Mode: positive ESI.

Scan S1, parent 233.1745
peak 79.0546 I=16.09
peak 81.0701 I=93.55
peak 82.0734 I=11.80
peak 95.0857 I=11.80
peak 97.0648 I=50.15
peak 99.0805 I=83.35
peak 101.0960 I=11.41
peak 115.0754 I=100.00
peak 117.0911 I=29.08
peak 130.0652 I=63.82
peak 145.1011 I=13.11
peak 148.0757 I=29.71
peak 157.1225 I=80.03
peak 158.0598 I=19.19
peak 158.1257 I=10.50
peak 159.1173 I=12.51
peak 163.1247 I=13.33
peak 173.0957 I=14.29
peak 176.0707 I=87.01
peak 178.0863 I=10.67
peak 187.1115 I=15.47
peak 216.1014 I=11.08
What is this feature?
Low-mass fragments fit 130.0652 C9H8N+. No formula scored well. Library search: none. Eluted at 375 s.

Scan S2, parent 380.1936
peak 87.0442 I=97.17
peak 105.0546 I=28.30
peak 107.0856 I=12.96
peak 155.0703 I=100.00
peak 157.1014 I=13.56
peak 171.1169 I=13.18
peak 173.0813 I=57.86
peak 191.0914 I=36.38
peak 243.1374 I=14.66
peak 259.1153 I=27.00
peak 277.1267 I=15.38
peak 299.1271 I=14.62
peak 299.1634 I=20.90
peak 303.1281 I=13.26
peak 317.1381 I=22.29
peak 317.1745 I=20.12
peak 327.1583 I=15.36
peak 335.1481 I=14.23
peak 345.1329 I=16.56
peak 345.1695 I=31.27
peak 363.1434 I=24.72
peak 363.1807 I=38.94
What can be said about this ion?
Low-mass fragments fit 171.1169 C13H15+, 157.1014 C12H13+, 107.0856 C8H11+, 105.0546 C4H9O3+, 87.0442 C4H7O2+. No formula scored well. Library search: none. Eluted at 375 s.

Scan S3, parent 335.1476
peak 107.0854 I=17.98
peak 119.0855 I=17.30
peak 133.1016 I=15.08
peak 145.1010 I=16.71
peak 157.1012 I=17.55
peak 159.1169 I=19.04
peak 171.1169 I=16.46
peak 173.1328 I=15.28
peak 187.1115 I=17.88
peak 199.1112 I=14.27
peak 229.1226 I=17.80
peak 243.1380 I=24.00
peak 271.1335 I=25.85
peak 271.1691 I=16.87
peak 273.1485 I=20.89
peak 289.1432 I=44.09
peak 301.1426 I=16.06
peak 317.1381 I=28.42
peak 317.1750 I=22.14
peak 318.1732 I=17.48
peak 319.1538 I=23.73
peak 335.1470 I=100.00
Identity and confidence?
Low-mass fragments fit 173.1328 C13H17+, 171.1169 C13H15+, 159.1169 C12H15+, 157.1012 C12H13+, 133.1016 C10H13+, 119.0855 C9H11+, 107.0854 C8H11+. No formula scored well. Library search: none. Eluted at 377 s.

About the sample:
Source given for the study: environmental samples
Acquired on: Q Exactive
Preparation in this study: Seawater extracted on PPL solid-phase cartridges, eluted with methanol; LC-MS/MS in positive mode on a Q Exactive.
Material: seawater dissolved organic matter
Extract: PPL solid-phase extraction
Method: positive mode
Title: Marine DOM Hawaii K-Bay Survey
